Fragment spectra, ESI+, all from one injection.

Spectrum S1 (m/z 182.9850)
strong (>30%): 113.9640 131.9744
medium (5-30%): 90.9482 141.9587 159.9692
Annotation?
Reads as inorganic or metal-containing ion. Eluted at 0.5 min.

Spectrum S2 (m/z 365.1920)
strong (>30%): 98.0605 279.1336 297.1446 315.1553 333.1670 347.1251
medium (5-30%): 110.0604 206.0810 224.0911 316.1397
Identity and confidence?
Mass differences fit CH4O to 333.1670. Fragments: 333.1670 C14H25N2O7+, 315.1553 C14H23N2O6+, 297.1446 C14H21N2O5+. Ion formula probably C15H29N2O8+. Eluted at 0.6 min.

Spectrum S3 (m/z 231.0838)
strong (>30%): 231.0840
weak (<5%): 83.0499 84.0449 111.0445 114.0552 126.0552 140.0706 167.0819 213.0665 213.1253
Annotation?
Ion formula probably C8H16NaO6+. A better scan would help confirm this. Eluted at 1.0 min.

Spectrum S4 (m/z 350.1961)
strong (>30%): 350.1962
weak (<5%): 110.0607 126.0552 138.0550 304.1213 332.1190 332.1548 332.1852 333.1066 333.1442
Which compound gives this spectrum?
Ion formula probably C19H28NO5+. Eluted at 0.7 min.

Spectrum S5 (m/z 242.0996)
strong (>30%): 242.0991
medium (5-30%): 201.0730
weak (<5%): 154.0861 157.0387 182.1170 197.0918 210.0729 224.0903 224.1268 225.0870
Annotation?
Mass differences fit H2O to 224.0903. Eluted at 0.9 min.

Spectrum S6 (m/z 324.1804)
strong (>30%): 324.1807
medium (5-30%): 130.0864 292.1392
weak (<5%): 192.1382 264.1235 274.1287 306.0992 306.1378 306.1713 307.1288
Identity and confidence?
Mass differences fit H2O to 306.1713, C5H8O4 to 192.1382. Ion formula probably C17H26NO5+. Another ion of the same compound would help confirm this. Eluted at 0.7 min.

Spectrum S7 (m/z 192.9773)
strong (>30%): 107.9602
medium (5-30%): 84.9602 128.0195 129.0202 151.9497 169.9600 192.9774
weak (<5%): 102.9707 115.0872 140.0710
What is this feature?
Probably not a sample metabolite as such: calcium adduct ion, CaC3H4N3O3Na+. Eluted at 0.6 min.

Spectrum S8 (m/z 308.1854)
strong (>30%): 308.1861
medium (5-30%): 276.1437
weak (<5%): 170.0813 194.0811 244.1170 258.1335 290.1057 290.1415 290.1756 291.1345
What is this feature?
Mass differences fit H2O to 290.1756. Ion formula probably C17H26NO4+. A better scan would help confirm this. Eluted at 0.7 min.
Structure candidates for C17H25NO4 [M+H]+, most likely first: CC12CCC(C(=O)N3CCCC(C(=O)O)C3)(CC1=O)C2(C)C: 13%; other: 87%

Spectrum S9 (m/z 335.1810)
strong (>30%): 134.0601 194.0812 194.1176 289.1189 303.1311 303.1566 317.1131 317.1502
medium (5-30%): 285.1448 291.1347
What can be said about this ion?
Mass differences fit CH4O to 303.1566. Ion formula probably C14H27N2O7+. Another ion of the same compound would help confirm this. Eluted at 0.6 min.

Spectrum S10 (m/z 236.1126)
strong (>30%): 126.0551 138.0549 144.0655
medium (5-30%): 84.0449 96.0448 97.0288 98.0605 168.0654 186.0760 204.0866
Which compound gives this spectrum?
Mass differences fit CH4O to 204.0866. Assigned ions: 144.0655 C6H10NO3+, 138.0549 C7H8NO2+, 126.0551 C6H8NO2+. Likely Methyl 2-acetamido-2-deoxy-glucopyranoside, COC1OC(CO)C(O)C(O)C1NC(C)=O or a close isomer (C9H17NO6, [M+H]+). Class: Organooxygen compounds. Eluted at 0.8 min.

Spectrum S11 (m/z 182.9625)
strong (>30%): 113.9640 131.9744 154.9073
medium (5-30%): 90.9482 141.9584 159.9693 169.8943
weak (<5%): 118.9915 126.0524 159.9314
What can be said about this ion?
Reads as inorganic or metal-containing ion. Eluted at 0.6 min.

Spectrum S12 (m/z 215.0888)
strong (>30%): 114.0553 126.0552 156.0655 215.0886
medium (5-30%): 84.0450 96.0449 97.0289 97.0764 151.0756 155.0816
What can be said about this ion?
Ion formula probably C8H16NaO5+. A better scan would help confirm this. Some main peaks are unassigned, so the spectrum may be mixed. Eluted at 1.0 min.

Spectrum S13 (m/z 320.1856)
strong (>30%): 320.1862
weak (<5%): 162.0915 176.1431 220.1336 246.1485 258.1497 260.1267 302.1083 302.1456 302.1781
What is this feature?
Main product ions: 220.1336 C13H18NO2+, 176.1431 C12H18N+, 162.0915 C10H12NO+. Likely formula C18H25NO4 ([M+H]+, ion C18H26NO4+). Eluted at 0.7 min.
Structure candidates for C18H25NO4 [M+H]+, most likely first: CC1=CC2(CCCCN3C(C4CC(C)C(=O)O4)CCC32)OC1=O: 20%; other: 80%

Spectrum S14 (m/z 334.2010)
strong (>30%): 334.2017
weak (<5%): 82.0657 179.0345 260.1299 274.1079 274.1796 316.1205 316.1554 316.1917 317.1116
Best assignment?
Mass differences fit H2O to 316.1917. Ion formula probably C19H28NO4+. A better scan would help confirm this. Eluted at 0.7 min.

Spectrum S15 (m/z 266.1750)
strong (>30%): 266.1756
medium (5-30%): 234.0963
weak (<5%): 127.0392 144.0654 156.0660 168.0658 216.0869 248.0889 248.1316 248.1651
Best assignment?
Mass differences fit H2O to 248.1651. Composition C15H24NO3+; not identified further. Eluted at 0.7 min.

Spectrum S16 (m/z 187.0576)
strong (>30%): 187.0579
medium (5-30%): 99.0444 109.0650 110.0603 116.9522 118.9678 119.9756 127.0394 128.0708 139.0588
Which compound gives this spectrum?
By mass alone: 110.0603 C6H8NO+. Eluted at 0.7 min.

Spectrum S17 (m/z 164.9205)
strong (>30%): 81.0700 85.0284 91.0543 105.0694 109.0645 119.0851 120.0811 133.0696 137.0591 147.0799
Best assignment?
No confident match or formula. Eluted at 0.6 min.

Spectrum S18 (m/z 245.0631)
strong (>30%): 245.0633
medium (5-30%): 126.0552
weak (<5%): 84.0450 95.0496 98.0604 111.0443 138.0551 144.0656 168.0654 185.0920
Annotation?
Ion formula probably C8H14NaO7+. Another ion of the same compound would help confirm this. Eluted at 0.9 min.

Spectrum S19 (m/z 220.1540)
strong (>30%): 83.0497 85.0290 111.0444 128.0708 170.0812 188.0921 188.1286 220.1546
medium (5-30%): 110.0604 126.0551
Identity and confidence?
Mass differences fit CH4O to 188.1286. Assigned ions: 188.1286 C9H18NO3+, 111.0444 C6H7O2+, 85.0290 C4H5O2+, 83.0497 C5H7O+. Likely formula C10H21NO4 ([M+H]+, ion C10H22NO4+). Eluted at 0.9 min.

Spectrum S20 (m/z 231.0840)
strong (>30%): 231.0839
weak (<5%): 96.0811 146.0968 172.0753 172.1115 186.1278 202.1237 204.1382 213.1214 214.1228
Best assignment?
By mass alone: 96.0811 C6H10N+. Eluted at 0.6 min.

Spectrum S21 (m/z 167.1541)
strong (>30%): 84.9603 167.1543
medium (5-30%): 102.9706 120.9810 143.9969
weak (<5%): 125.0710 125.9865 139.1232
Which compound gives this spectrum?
Ion formula probably C10H19N2+. This spectrum alone may not be enough to confirm it. Some main peaks are unassigned, so the spectrum may be mixed. Eluted at 0.5 min.

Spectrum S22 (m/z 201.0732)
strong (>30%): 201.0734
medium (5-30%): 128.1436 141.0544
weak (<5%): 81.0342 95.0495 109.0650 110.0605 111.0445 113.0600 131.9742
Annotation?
Ion formula probably C7H14NaO5+. A better scan would help confirm this. Eluted at 1.1 min.

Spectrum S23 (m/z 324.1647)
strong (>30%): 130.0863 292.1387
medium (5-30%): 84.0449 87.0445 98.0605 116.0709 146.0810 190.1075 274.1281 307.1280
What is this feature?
Mass differences fit CH4O to 292.1387. Likely formula C13H25NO8 ([M+H]+, ion C13H26NO8+). Class: Organooxygen compounds. Eluted at 1.1 min.

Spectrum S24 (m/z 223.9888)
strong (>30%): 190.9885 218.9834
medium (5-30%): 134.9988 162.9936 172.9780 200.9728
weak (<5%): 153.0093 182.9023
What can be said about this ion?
Reads as metal adduct ion. Eluted at 0.5 min.

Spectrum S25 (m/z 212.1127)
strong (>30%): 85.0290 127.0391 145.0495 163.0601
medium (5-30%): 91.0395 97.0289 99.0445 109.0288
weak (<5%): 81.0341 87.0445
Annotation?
Peaks explained: 145.0495 C6H9O4+, 85.0290 C4H5O2+. [M+NH4]+ of C7H14O6; a weak lead is Methyl beta-galactoside, COC1OC(CO)C(O)C(O)C1O or something close to it. Class: Organooxygen compounds. Eluted at 0.8 min.
Structure candidates for C7H14O6 [M+NH4]+, most likely first: Methyl beta-galactoside, COC1OC(CO)C(O)C(O)C1O: 51%; 1-(5-hydroxy-4-methoxy-1,3-dioxan-2-yl)ethane-1,2-diol, COC1OC(C(O)CO)OCC1O: 11%; other: 38%

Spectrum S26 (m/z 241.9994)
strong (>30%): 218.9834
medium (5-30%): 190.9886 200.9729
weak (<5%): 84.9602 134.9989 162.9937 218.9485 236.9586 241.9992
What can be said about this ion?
Reads as inorganic or metal-containing ion. Eluted at 0.5 min.

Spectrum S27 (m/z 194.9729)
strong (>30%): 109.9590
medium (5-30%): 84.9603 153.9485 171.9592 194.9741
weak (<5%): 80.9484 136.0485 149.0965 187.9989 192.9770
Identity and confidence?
Reads as inorganic or metal-containing ion. Eluted at 0.6 min.

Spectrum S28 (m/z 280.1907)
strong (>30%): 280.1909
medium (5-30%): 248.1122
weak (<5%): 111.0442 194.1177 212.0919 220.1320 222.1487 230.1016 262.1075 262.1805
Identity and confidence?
Mass differences fit H2O to 262.1805. By mass alone: 111.0442 C6H7O2+. Eluted at 0.7 min.

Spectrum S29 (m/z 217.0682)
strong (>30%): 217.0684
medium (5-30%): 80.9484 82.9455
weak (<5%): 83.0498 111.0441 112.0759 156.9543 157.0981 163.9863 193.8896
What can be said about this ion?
Ion formula probably C7H14NaO6+. A better scan would help confirm this. Eluted at 0.7 min.

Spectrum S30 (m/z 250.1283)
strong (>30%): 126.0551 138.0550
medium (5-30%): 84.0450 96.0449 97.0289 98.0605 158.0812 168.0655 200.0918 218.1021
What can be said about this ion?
Mass differences fit CH4O to 218.1021. Assigned ions: 168.0655 C8H10NO3+, 138.0550 C7H8NO2+, 126.0551 C6H8NO2+. [M+H]+ of C10H19NO6; a weak lead is COC1OC(CO)C(OC)C(O)C1NC(C)=O or something close to it. Class: Organooxygen compounds. Eluted at 0.9 min.

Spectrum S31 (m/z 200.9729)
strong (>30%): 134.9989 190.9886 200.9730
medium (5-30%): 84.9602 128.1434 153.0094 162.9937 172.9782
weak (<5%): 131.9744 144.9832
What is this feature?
Probably not a sample metabolite as such: calcium adduct ion, CaC8H3NO3+. Eluted at 0.5 min.

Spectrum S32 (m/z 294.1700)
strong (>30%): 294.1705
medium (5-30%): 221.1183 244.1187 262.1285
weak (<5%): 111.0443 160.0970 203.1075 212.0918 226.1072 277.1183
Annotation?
Mass differences fit C5H8 to 226.1072, C3H9NO2 to 203.1075. Main product ions: 226.1072 C11H16NO4+, 221.1183 C13H17O3+, 160.0970 C7H14NO3+, 111.0443 C6H7O2+. Ion formula probably C16H24NO4+. Eluted at 0.7 min.

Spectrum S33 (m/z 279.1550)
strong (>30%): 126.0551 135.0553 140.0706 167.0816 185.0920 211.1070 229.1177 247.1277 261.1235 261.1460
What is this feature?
Mass differences fit H2O to 261.1460. Eluted at 0.6 min.

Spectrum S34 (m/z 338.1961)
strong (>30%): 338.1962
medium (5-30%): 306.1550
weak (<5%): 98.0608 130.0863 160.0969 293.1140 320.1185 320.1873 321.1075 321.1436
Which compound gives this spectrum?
Mass differences fit H2O to 320.1873. Ion formula probably C18H28NO5+. Another ion of the same compound would help confirm this. Eluted at 0.7 min.

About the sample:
Source given for the study: environmental samples
Acquired on: Q Exactive
Material: seawater dissolved organic matter
Extract: solid-phase extraction, PPL cartridge
Setting: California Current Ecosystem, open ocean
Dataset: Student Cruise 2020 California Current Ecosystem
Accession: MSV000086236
